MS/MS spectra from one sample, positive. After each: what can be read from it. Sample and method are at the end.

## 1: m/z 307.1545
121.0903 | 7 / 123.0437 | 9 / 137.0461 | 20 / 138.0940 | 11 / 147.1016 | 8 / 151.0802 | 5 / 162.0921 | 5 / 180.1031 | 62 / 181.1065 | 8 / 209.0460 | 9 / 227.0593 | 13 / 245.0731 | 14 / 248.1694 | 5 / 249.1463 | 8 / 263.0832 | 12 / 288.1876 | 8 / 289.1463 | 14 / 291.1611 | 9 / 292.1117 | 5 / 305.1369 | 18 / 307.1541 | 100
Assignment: Ion formula probably C15H24NaO5+. This scan alone may not settle the call. Elutes at 3.6 min.

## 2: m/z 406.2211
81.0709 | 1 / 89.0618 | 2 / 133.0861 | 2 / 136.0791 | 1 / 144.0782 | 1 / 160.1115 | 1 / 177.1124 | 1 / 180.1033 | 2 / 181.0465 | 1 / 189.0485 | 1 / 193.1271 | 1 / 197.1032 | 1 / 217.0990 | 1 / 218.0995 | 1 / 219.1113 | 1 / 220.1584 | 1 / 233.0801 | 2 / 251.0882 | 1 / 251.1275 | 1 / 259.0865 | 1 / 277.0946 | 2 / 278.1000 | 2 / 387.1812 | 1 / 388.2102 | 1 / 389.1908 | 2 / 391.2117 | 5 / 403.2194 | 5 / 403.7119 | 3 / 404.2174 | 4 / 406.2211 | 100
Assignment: Precursor loses H2O to 388.2102. Low-mass fragments fit 81.0709 C6H9+. Elutes at 3.7 min.

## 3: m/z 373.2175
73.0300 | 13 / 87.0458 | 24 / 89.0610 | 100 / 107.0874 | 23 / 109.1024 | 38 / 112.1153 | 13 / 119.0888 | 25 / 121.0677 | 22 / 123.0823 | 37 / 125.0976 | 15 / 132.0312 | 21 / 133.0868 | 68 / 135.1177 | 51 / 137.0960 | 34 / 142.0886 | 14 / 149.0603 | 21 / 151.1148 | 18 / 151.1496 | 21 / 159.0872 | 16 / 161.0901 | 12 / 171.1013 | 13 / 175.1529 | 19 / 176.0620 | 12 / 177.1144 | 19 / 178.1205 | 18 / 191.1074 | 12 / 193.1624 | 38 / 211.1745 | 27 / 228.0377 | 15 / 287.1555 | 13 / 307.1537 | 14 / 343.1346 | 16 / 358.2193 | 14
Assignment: Low-mass fragments fit 151.1496 C11H19+, 135.1177 C10H15+, 125.0976 C8H13O+, 123.0823 C8H11O+, 109.1024 C8H13+, 89.0610 C4H9O2+, 87.0458 C4H7O2+, 73.0300 C3H5O2+. Elutes at 3.6 min.

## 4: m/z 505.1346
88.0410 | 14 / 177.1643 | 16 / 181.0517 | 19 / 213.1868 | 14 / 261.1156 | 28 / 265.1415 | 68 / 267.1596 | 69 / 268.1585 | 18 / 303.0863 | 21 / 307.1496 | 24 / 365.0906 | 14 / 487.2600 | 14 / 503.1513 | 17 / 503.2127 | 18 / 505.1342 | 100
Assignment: Composition C22H26NaO12+; not identified further. This scan alone may not settle the call. Elutes at 3.4 min.

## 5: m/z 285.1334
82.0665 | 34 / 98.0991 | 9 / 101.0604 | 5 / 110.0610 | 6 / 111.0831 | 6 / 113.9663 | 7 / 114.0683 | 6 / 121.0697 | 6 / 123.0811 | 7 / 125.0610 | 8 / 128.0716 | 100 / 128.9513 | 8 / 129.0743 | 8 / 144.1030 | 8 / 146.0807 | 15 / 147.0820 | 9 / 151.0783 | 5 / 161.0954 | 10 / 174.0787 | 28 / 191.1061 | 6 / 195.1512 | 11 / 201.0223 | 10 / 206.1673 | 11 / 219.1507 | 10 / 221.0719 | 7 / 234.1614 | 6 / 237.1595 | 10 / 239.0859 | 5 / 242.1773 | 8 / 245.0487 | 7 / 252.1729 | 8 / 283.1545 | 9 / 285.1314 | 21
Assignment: Composition C14H21O6+; not identified further. This scan alone may not settle the call. Some main peaks are unassigned, so the spectrum may be mixed. Elutes at 3.5 min.

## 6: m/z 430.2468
99.0435 | 6 [C5H7O2+] / 102.0936 | 6 / 115.0405 | 10 [C5H7O3+ (*C(=O)CCC(=O)OC)] / 123.1183 | 16 [C9H15+] / 159.0670 | 29 [C7H11O4+ (*CCOC(=O)CCC(=O)OC)] / 216.1255 | 100 [C10H18NO4+] / 217.1288 | 17 / 430.2459 | 11 [C21H36NO8+ precursor]
Assignment: [M+H]+ of C21H35NO8, probably COC(=O)CCC(=O)OCCN1C(C)(C)CC(OC(=O)CCC(=O)OC)CC1(C)C. Elutes at 3.5 min.
Structure candidates for C21H35NO8 [M+H]+, most likely first: COC(=O)CCC(=O)OCCN1C(C)(C)CC(OC(=O)CCC(=O)OC)CC1(C)C, p=0.78; not listed, p=0.22

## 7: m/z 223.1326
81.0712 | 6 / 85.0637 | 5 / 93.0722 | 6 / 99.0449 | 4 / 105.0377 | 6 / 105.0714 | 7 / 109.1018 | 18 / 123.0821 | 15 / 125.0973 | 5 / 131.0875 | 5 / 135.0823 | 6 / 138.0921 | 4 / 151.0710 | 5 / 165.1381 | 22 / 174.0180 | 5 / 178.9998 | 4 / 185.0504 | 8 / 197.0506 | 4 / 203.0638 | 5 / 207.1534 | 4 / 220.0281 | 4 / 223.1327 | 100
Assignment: Ion formula probably C13H19O3+. Possibly formed in the source. Elutes at 3.5 min.

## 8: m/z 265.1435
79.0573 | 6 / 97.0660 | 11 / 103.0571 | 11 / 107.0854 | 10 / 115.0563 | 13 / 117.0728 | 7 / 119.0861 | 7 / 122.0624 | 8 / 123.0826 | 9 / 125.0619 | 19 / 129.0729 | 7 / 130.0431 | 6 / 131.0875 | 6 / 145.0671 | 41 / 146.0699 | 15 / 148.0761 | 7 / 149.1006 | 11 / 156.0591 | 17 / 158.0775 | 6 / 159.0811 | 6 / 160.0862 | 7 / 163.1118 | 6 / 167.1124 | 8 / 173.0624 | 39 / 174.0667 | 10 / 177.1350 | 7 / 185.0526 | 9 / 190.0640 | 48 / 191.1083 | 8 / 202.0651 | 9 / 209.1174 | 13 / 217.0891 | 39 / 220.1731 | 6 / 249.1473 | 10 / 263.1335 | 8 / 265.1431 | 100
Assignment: Composition C15H21O4+; not identified further. This scan alone may not settle the call. Some main peaks are unassigned, so the spectrum may be mixed. Elutes at 3.5 min.

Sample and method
Sample origin: Homo sapiens
Instrument: maXis
Method: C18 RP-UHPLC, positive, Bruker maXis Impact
Clinical group: pregnant
Material: rectal swab
Treatment: before probiotic supplement
Data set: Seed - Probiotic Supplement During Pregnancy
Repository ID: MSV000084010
